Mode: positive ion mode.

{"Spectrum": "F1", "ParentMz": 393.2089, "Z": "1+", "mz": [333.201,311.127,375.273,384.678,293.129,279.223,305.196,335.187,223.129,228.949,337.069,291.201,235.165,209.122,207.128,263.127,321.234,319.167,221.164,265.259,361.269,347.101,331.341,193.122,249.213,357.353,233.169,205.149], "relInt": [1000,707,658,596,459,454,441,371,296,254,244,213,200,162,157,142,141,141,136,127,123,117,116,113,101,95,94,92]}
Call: Ion formula C16H34NaO9+; adduct and structure open. Another ion of the same compound would help confirm this. Some main peaks are unassigned, so the spectrum may be mixed. tR 151 s.

{"Spectrum": "F2", "ParentMz": 318.1909, "Z": "1+", "mz": [99.044,97.065,157.086,115.075,101.059,318.191,113.060,141.091,123.080,169.086,111.080,137.096,95.085,111.044,127.076,109.065,145.050,203.092,125.060,109.101,165.092,142.100,143.071,153.091], "relInt": [1000,415,396,365,152,109,97,77,74,68,56,53,50,49,48,48,43,38,38,38,33,32,31,30], "assignment": ["C5H7O2+","C6H9O+","C8H13O3+","C6H11O2+","C5H9O2+","C15H28NO6+ precursor","C6H9O2+","C8H13O2+","C8H11O+","C9H13O3+","C7H11O+","C9H13O+","C7H11+","C6H7O2+","C7H11O2+","C7H9O+","C6H9O4+","","","","","","",""]}
Call: C15H28NO6+; most likely C15H24O6 as [M+NH4]+. No structure assigned. tR 131 s.
Chance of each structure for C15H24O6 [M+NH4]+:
- 0.11 CC=COC1C(C2COC(C)(C)O2)OC2OC(C)(C)OC21
- 0.89 something else

{"Spectrum": "F3", "ParentMz": 334.1861, "Z": "1+", "mz": [97.064,99.044,101.060,131.070,115.075,113.059,169.086,123.081,215.129,109.065,316.189,111.081,111.045,141.091,157.085,260.730,139.077,271.112,174.839,293.911,167.072,229.089,225.025], "relInt": [1000,879,623,576,557,438,398,380,372,292,287,228,211,188,182,175,168,162,156,156,152,142,121], "assignment": ["C6H9O+","C5H7O2+","C5H9O2+","C6H11O3+","C6H11O2+","C6H9O2+","C9H13O3+","C8H11O+","C11H19O4+","C7H9O+","","C7H11O+","C6H7O2+","C8H13O2+","C8H13O3+","","","","","","C12H9N+•","",""]}
Call: C15H28NO7+; most likely C15H24O7 as [M+NH4]+. No structure assigned. This scan alone may not settle the call. tR 130 s.

{"Spectrum": "F4", "ParentMz": 533.3077, "Z": "1+", "mz": [133.086,97.065,123.042,99.044,113.060,115.075,103.039,255.121,109.065,137.057,123.080,195.098,197.078,177.111,102.067,109.101,269.137,181.083,121.101,268.166,149.097,466.475,101.060,115.884,140.077,126.048,520.374,274.087], "relInt": [1000,714,699,602,533,486,450,408,362,332,328,322,298,298,290,279,269,257,243,236,235,230,228,227,223,216,214,213], "assignment": ["","C6H9O+","","C5H7O2+","C6H9O2+","C6H11O2+","C4H7O3+","","C7H9O+","","C8H11O+","","","","","C8H13+","","","C9H13+","C15H24O4+•","C10H13O+","","C5H9O2+","","","","",""]}
Call: Ion formula probably C30H45O8+. This scan alone may not settle the call. tR 127 s.

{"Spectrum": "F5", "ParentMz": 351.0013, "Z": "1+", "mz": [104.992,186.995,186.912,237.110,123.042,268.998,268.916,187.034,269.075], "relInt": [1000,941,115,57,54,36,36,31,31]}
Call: Reads as salt cluster ion (C8H12O8Na5+). tR 153 s.

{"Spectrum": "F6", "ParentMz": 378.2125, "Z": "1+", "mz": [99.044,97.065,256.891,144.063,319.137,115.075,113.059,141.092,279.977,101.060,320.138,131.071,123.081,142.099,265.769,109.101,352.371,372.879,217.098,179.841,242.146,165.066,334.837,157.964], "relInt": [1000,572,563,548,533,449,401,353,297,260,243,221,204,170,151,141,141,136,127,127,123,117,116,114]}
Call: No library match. Formula: undetermined. Fragments with one fitting formula: 141.092 C8H13O2+, 123.081 C8H11O+, 115.075 C6H11O2+, 113.059 C6H9O2+, 109.101 C8H13+, 101.060 C5H9O2+, 99.044 C5H7O2+, 97.065 C6H9O+. tR 129 s.

{"Spectrum": "F7", "ParentMz": 334.1861, "Z": "1+", "mz": [99.044,97.065,169.086,113.060,101.060,115.075,215.127,131.071,111.081,109.065,125.059,95.086,103.039,123.080,139.076,137.097,111.044,202.167,259.055,213.075,157.085,164.871], "relInt": [1000,879,800,697,683,673,581,499,297,273,253,252,252,248,172,169,162,158,156,149,144,130], "assignment": ["C5H7O2+","C6H9O+","C9H13O3+","C6H9O2+","C5H9O2+","C6H11O2+","C11H19O4+","C6H11O3+","C7H11O+","C7H9O+","C7H9O2+","C7H11+","C4H7O3+","C8H11O+","C8H11O2+","C9H13O+","C6H7O2+","","","","C8H13O3+",""]}
Call: C15H28NO7+; most likely C15H24O7 as [M+NH4]+. No structure assigned. This scan alone may not settle the call. tR 139 s.

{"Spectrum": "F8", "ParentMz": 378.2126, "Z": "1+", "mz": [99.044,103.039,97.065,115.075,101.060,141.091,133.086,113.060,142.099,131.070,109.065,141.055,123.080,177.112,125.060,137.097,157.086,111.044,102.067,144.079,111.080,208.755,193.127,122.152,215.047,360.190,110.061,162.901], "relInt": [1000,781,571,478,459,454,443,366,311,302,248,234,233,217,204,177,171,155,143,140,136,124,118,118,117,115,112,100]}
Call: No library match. Tentative formulas, best first: C17H32NO8+, score 0.64. If right, neutral C17H28O8, [M+NH4]+. Under C17H32NO8+: fragments: 177.112 C8H17O4+, 157.086 C8H13O3+, 141.091 C8H13O2+, 141.055 C7H9O3+, 137.097 C9H13O+, 133.086 C6H13O3+, 131.070 C6H11O3+, 125.060 C7H9O2+, 123.080 C8H11O+, 115.075 C6H11O2+, 113.060 C6H9O2+, 111.080 C7H11O+, 111.044 C6H7O2+, 109.065 C7H9O+, 103.039 C4H7O3+, 101.060 C5H9O2+, 99.044 C5H7O2+, 97.065 C6H9O+. tR 140 s.

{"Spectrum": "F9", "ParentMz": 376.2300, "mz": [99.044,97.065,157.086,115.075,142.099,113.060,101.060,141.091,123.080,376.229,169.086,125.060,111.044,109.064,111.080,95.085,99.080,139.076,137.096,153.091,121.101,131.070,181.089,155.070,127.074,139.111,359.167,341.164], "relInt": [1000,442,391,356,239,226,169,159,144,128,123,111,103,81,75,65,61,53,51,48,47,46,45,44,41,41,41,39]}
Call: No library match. Tentative formulas, best first: C16H35NNaO7+, score 0.80. If right, neutral C16H35NO7, [M+Na]+. Under C16H35NNaO7+: main product ions: 169.086 C9H13O3+, 157.086 C8H13O3+, 155.070 C8H11O3+, 153.091 C9H13O2+, 141.091 C8H13O2+, 139.111 C9H15O+, 139.076 C8H11O2+, 137.096 C9H13O+, 131.070 C6H11O3+, 125.060 C7H9O2+, 123.080 C8H11O+, 121.101 C9H13+, 115.075 C6H11O2+, 113.060 C6H9O2+, 111.080 C7H11O+, 111.044 C6H7O2+, 109.064 C7H9O+, 101.060 C5H9O2+, 99.080 C6H11O+, 99.044 C5H7O2+, 97.065 C6H9O+, 95.085 C7H11+. tR 123 s.

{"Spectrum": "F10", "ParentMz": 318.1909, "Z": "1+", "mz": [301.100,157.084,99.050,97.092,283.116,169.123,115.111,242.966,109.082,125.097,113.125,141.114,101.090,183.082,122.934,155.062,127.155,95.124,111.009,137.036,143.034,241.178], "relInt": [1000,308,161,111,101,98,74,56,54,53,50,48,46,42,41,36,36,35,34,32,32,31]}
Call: Ion formula C15H28NO6+; adduct and structure open. This scan alone may not settle the call. Some main peaks are unassigned, so the spectrum may be mixed. tR 132 s.

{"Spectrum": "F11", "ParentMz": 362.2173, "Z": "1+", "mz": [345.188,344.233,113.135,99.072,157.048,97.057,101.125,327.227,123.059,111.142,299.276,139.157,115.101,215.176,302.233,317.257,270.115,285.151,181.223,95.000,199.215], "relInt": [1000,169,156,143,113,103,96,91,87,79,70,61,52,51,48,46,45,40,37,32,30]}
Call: Ion formula C17H32NO7+; adduct and structure open. This scan alone may not settle the call. tR 120 s.

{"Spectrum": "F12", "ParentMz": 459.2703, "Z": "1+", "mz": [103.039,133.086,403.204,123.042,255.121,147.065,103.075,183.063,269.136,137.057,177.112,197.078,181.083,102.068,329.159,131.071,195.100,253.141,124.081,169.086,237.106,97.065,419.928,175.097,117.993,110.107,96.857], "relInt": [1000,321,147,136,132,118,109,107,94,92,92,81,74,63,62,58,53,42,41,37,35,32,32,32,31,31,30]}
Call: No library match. Tentative formulas, best first: C25H40NaO6+, score 0.10. Fragments with one fitting formula: 133.086 C6H13O3+, 131.071 C6H11O3+, 103.075 C5H11O2+, 103.039 C4H7O3+. tR 127 s.

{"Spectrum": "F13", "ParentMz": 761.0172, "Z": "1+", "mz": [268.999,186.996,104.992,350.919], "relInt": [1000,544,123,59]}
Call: Reads as salt cluster ion (C18H27O18Na10+). tR 156 s.

{"Spectrum": "F14", "ParentMz": 362.2172, "Z": "1+", "mz": [99.044,97.065,113.060,101.060,115.075,123.080,157.086,111.081,169.086,109.065,141.091,131.070,95.049,95.085,139.076,121.102,109.101,336.688,344.762,200.108,340.662,153.070], "relInt": [1000,754,614,611,509,333,207,202,198,153,151,137,131,120,109,93,88,80,76,76,68,67], "assignment": ["C5H7O2+","C6H9O+","C6H9O2+","C5H9O2+","C6H11O2+","C8H11O+","C8H13O3+","C7H11O+","C9H13O3+","C7H9O+","C8H13O2+","C6H11O3+","C6H7O+","C7H11+","C8H11O2+","C9H13+","C8H13+","","","","","C12H9+"]}
Call: C17H32NO7+; most likely C17H28O7 as [M+NH4]+. No structure assigned. tR 131 s.

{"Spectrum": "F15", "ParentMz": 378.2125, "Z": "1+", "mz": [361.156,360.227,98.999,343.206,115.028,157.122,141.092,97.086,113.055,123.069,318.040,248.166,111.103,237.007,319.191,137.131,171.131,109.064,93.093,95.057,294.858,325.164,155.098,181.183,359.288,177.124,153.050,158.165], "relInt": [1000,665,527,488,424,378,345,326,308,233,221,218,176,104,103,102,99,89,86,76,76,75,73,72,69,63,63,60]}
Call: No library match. Formula: undetermined. Fragments with one fitting formula: 158.165 C8H20N3+, 157.122 C9H17O2+. tR 130 s.

{"Spectrum": "F16", "ParentMz": 392.2283, "Z": "1+", "mz": [99.044,97.065,113.060,115.075,101.060,109.065,169.085,111.080,141.091,131.069,149.024,123.081,127.076,157.086,95.049,99.080,374.232,142.101,374.268,111.044,125.060,314.008,168.841,121.157,228.995,154.204,265.167], "relInt": [1000,954,659,584,373,286,284,259,251,249,240,226,217,215,194,191,172,140,128,126,118,106,103,103,100,100,88], "assignment": ["C5H7O2+","C6H9O+","C6H9O2+","C6H11O2+","C5H9O2+","C7H9O+","C9H13O3+","C7H11O+","C8H13O2+","C6H11O3+","C8H5O3+","C8H11O+","C7H11O2+","C8H13O3+","C6H7O+","C6H11O+","","","","C6H7O2+","C7H9O2+","","","","","",""]}
Call: Ion formula probably C18H34NO8+. tR 122 s.

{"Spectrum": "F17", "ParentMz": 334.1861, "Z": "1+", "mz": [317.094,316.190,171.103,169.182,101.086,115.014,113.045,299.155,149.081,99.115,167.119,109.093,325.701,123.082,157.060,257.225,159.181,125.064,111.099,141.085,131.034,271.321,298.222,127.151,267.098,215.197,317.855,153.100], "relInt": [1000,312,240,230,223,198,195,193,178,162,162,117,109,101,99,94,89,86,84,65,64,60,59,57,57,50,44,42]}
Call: Ion formula C15H28NO7+; adduct and structure open. This scan alone may not settle the call. Some main peaks are unassigned, so the spectrum may be mixed. tR 131 s.

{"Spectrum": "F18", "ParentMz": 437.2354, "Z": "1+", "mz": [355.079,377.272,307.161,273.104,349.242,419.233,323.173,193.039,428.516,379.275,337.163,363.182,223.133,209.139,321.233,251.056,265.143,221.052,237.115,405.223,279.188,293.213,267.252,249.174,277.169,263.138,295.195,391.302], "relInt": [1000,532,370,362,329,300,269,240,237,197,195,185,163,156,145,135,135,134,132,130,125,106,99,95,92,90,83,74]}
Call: Ion formula probably C18H38NaO10+. Another ion of the same compound would help confirm this. Some main peaks are unassigned, so the spectrum may be mixed. tR 160 s.

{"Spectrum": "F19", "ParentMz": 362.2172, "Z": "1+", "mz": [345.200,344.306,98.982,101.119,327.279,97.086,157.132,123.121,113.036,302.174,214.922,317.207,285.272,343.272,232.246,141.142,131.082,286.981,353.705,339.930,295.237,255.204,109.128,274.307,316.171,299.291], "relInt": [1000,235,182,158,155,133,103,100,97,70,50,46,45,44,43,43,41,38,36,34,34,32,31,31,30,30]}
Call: Ion formula C17H32NO7+; adduct and structure open. This scan alone may not settle the call. Some main peaks are unassigned, so the spectrum may be mixed. tR 131 s.

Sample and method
MS platform: LTQ Velos ETD
Run type: pooled QC
Method: LC-MS/MS lipidomics, positive mode
Data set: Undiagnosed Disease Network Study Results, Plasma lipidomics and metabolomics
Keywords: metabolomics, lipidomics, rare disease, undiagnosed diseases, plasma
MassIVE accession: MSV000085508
